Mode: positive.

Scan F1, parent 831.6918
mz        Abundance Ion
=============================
831.695   9         precursor
829.524   9
648.611   11        C45H78NO+
550.930   10
550.314   17
549.308   10
504.324   9
492.780   9
380.174   9
302.135   11        C10H25NO7P+
265.279   10
263.224   11
184.072   100       C5H15NO4P+
168.065   11        C8H10NO3+
125.001   10        C2H6O4P+
123.037   10
114.875   10
86.092    11
Annotation: Likely formula C47H95N2O7P ([M+H]+, ion C47H96N2O7P+). This scan alone may not settle the call. RT 442 s.

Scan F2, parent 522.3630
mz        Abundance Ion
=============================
368.079   10
280.226   10        C17H30NO2+
243.284   10
242.281   32
203.110   11
172.138   15
171.137   60        C10H19O2+
154.131   11
153.127   100       C10H17O+
136.142   9
135.116   71        C10H15+
124.106   10
111.078   10
109.100   24
97.065    9         C6H9O+
95.083    10
85.029    12        C4H5O2+
81.070    10        C6H9+
Annotation: [M+NH4]+ of C26H48O9; a weak lead is Rha-C10-C10, CCCCCCCC(CC(=O)O)OC(=O)CC(CCCCCCC)OC1OC(C)C(O)C(O)C1O or something close to it. RT 443 s.
Chance of each structure for C26H48O9 [M+NH4]+: Rha-C10-C10, CCCCCCCC(CC(=O)O)OC(=O)CC(CCCCCCC)OC1OC(C)C(O)C(O)C1O (0.31); CCCCCCCCCCCC(CC(=O)OC(CCC)CC(=O)O)OC1OC(C)C(O)C(O)C1O (0.10); CCCCCCCCCCCC(CC(=O)O)OC(=O)CC(CCC)OC1OC(C)C(O)C(O)C1O (0.08); other (0.51)

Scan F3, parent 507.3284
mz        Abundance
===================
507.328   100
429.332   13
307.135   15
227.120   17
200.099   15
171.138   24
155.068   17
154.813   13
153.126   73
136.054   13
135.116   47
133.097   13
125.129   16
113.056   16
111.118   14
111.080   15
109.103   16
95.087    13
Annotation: By mass alone: 111.118 C8H15+, 109.103 C8H13+, 95.087 C7H11+. Formula: undetermined. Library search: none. RT 447 s.

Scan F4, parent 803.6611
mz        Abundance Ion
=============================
758.903   7
686.106   8
683.978   9
661.613   12
621.600   9         C44H77O+
561.233   9
550.547   7
477.201   9
387.156   8
361.136   7
355.315   7
336.221   9
186.074   7
184.072   100       C5H15NO4P+
176.033   12
155.174   8
131.082   10        C5H11N2O2+
125.000   9         C2H6O4P+
Annotation: Tentative composition C45H92N2O7P+. RT 458 s.

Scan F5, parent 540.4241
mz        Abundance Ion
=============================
540.426   17        precursor
366.336   8         C23H44NO2+
342.330   7
341.380   7         C23H49O+
341.323   33
340.320   100       C21H42NO2+
300.282   5
284.264   9
283.349   5
283.261   47        C18H35O2+
255.893   6
221.996   5
208.824   5
128.104   5
123.115   26        C9H15+
123.083   5
102.091   17        C5H12NO+
81.070    8         C6H9+
Annotation: Likely formula C31H57NO6 ([M+H]+, ion C31H58NO6+). Class: Fatty Acyls. RT 469 s.
Chance of each structure for C31H57NO6 [M+H]+: CCCCCCCCCCCCCCCC(=O)OCCN1C(C)(C)CC(OC(=O)CCC(=O)O)CC1(C)C (in silico) (0.23); other (0.77)

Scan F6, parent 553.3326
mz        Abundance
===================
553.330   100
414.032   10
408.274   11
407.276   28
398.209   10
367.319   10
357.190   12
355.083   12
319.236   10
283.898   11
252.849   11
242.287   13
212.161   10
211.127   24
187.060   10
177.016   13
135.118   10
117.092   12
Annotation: Ion formula C28H50NaO9+; adduct and structure open. This scan alone may not settle the call. RT 469 s.

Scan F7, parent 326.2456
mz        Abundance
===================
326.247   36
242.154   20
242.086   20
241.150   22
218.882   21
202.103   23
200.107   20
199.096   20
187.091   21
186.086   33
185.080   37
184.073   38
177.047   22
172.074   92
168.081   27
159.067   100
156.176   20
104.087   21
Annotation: By mass alone: 156.176 C10H22N+. Tentative formulas, best first: C15H37NO4P+ (score 0.32, explains 56%). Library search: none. RT 470 s.

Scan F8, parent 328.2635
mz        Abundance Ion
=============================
328.262   100       precursor
326.378   11
326.297   6
326.245   13
241.165   7
229.140   7
193.108   5
173.080   15
172.107   14
172.075   22        C11H10NO+
171.029   5
162.051   6
160.074   10
159.067   70
132.081   6         C9H10N+
130.069   7
107.081   6
101.992   5
Annotation: Likely formula C22H33NO ([M+H]+, ion C22H34NO+). RT 472 s.
Chance of each structure for C22H33NO [M+H]+: 2-Tridecyl-1H-quinolin-4-one, CCCCCCCCCCCCCc1cc(=O)c2ccccc2[nH]1 (0.38); other (0.62)

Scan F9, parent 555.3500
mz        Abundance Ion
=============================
555.349   100       precursor
410.297   23
409.294   83
402.952   12
393.164   13
385.220   26
357.187   46        C16H30NaO7+
316.366   16
249.184   16
239.161   21        C12H24NaO3+
229.135   16
211.129   39        C10H20NaO3+
185.990   14
169.046   32        C6H10NaO4+
168.806   12
167.021   17
144.828   13
101.061   13        C5H9O2+
Annotation: Tentative composition C28H52NaO9+. RT 486 s.
Chance of each structure for C28H52O9 [M+Na]+: CCCCCCCCCC(CC(=O)O)OC(=O)CC(CCCCCCC)OC1OC(C)C(O)C(O)C1O (0.13); other (0.87)

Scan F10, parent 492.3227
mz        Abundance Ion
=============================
420.235   14
419.237   47
382.185   12
364.174   46
363.171   99        C22H23N2O3+
325.120   12
321.168   16
309.114   16
308.112   21
307.167   15
307.108   100       C18H15N2O3+
263.115   15
251.045   75
233.075   15
193.161   14
167.141   12
163.073   13
140.062   15
Annotation: Tentative composition C30H42N3O3+. RT 494 s.

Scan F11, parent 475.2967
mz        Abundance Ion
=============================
364.176   10
363.436   3
363.171   54        C20H28O4P+
325.116   3
308.113   10
307.110   68        C16H20O4P+
286.981   3
269.054   3
253.051   5
252.050   18
251.046   100       C12H12O4P+
224.164   3
175.013   4
173.940   3
160.839   3
150.915   3
147.114   8
120.080   3
Annotation: Likely formula C28H43O4P ([M+H]+, ion C28H44O4P+). RT 495 s.
Chance of each structure for C28H43O4P [M+H]+: bis(2,4-ditert-butylphenyl) hydrogen phosphate, CC(C)(C)c1ccc(OP(=O)(O)Oc2ccc(C(C)(C)C)cc2C(C)(C)C)c(C(C)(C)C)c1 (0.30); bis(2,6-ditert-butylphenyl) hydrogen phosphate, CC(C)(C)c1cccc(C(C)(C)C)c1OP(=O)(O)Oc1c(C(C)(C)C)cccc1C(C)(C)C (0.07); CC(C)(C)CC(C)(C)c1ccc(OP(=O)(O)Oc2ccc(C(C)(C)CC(C)(C)C)cc2)cc1 (0.04); bis(3,5-ditert-butylphenyl) hydrogen phosphate, CC(C)(C)c1cc(OP(=O)(O)Oc2cc(C(C)(C)C)cc(C(C)(C)C)c2)cc(C(C)(C)C)c1 (0.03); other (0.56)

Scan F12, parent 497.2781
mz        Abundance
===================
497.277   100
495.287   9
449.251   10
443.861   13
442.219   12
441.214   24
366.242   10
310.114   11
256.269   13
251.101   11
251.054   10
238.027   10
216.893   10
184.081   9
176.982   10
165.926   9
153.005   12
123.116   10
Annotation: Tentative composition C28H43NaO4P+. Another ion of the same compound would help confirm this. RT 496 s.

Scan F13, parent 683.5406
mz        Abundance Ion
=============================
609.426   5
608.390   5
607.375   5
508.076   4
355.266   5
354.270   16
353.264   100       C19H38NaO4+
352.246   5
351.247   5
304.229   4
283.292   4
248.904   4
241.236   4
213.118   5
205.109   5
175.140   5
93.066    4
87.045    4         C4H7O2+
Annotation: Ion formula C38H76NaO8+; adduct and structure open. This scan alone may not settle the call. RT 503 s.

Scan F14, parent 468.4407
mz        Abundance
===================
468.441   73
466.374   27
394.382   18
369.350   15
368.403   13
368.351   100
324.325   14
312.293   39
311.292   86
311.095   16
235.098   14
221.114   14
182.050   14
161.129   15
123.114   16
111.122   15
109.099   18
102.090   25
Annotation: Tentative composition C29H58NO3+. RT 506 s.

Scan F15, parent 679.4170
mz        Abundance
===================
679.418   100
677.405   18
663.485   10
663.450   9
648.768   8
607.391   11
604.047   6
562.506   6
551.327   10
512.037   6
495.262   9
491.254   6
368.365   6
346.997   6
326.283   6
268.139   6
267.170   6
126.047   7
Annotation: Tentative composition C39H60NaO8+. Another ion of the same compound would help confirm this. RT 511 s.

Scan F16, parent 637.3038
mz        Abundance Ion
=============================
637.304   35        precursor
582.241   29
581.246   100
533.232   13
525.176   61        C15H30N6NaO13+
469.130   14
394.088   14
393.085   59
377.269   13
355.372   13
353.276   14
338.346   18
338.046   15
337.021   28
295.111   22
264.267   22
173.016   13        C3H6N2NaO5+
83.049    13        C5H7O+
Annotation: Tentative composition C23H46N6NaO13+. This scan alone may not settle the call. RT 519 s.

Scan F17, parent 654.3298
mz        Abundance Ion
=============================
638.300   43        C32H50NO8P2+ loss of CH4
637.303   84        C33H51O8P2+ loss of NH3
583.283   13
582.243   29        C28H42NO8P2+ loss of C5H12
581.244   100       C29H43O8P2+ loss of C4H11N
526.192   14
525.251   11        C27H43O6P2+
525.173   29
496.511   12
393.088   16        C15H23O8P2+
353.205   12
337.019   17
284.280   11
283.108   13        C14H20O4P+
240.052   11
239.046   12
213.112   13        C11H17O4+
186.071   15
Annotation: Tentative composition C33H54NO8P2+. This spectrum alone may not be enough to confirm it. RT 520 s.

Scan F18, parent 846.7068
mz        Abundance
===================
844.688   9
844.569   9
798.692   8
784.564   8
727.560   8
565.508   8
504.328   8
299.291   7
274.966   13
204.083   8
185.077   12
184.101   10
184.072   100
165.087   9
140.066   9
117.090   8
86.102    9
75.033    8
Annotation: Tentative composition C48H98N2O7P+. The selected precursor is its M+1 isotope peak. RT 533 s.

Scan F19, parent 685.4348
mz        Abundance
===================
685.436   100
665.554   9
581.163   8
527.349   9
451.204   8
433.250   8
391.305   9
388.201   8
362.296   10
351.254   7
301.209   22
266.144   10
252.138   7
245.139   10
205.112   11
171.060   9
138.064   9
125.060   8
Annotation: Tentative composition C42H63NaO4P+. Another ion of the same compound would help confirm this. RT 536 s.

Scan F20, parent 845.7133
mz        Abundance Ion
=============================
663.603   9
661.622   11
580.536   9
538.123   9
465.358   9
463.383   9
289.987   9
265.247   9
262.061   10
252.262   9
227.132   9
204.132   10
185.097   12        C13H13O+
184.073   100       C5H15NO4P+
126.056   10        C6H8NO2+
109.096   10
86.094    9
86.058    11
Annotation: Likely formula C48H94NO7P ([M+NH4]+, ion C48H98N2O7P+). RT 541 s.

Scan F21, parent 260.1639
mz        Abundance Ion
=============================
260.163   32        precursor
190.075   8
189.076   11
188.071   22        C11H10NO2+ loss of C5H12
186.051   6
175.062   100
174.833   8
172.073   6
170.110   8
166.072   6
148.068   6
147.066   23
146.060   39        C9H8NO+
134.055   11
130.067   10
123.039   6
118.065   7         C8H8N+
104.054   8
Annotation: [M+H]+ of C16H21NO2; a weak lead is 2-heptyl-3-hydroxy-4(1H)-Quinolone, CCCCCCCc1nc2ccccc2c(O)c1O or something close to it. Class: Quinolines and derivatives. RT 547 s.
Chance of each structure for C16H21NO2 [M+H]+: 2-heptyl-3-hydroxy-4(1H)-Quinolone, CCCCCCCc1nc2ccccc2c(O)c1O (0.40); other (0.60)

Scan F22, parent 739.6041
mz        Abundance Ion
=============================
737.502   8
736.444   11
683.491   9
682.496   14
682.464   8
603.530   12        C37H72NaO4+
601.568   8
597.485   10
558.488   10
383.300   11
382.299   23
381.295   100       C21H42NaO4+
186.081   7
185.072   19
184.071   19
164.007   24
135.116   7         C10H15+
109.103   7         C8H13+
Annotation: Ion formula C42H84NaO8+; adduct and structure open. This scan alone may not settle the call. RT 551 s.

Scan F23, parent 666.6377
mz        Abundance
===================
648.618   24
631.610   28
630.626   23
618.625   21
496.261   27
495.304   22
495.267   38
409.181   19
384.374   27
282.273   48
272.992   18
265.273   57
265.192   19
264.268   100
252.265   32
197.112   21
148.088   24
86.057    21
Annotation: Tentatively the lipid Cer 42:1;O3 (C42H83NO4, [M+H]+). Some main peaks are unassigned, so the spectrum may be mixed. RT 563 s.

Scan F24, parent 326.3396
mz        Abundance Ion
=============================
326.341   69        precursor
307.783   6
267.131   7
257.269   18
256.265   100       C16H34NO+ loss of C5H10
241.107   7
214.223   6
210.890   7
173.173   10
167.072   7
160.912   7
159.069   10
158.156   7
107.044   7
102.090   14
101.081   7
89.077    8
88.073    8
Annotation: [M+H]+ of C21H43NO; a weak lead is amylamine-C16:0, CCCCCCCCCCCCCCCC(=O)NCCCCC or something close to it. RT 573 s.

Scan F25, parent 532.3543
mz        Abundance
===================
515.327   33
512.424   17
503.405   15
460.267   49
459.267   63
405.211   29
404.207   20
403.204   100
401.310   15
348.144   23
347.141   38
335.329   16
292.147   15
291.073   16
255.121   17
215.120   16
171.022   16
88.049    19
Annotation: Tentative composition C33H46N3O3+. This scan alone may not settle the call. RT 575 s.

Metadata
Organism listed for the study: Homo sapiens
Acquired on: maXis
Preparation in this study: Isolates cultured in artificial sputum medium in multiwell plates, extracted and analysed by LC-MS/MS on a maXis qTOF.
Medium: artificial sputum medium
Material: culture
Study: CF Strains ASM Media
MassIVE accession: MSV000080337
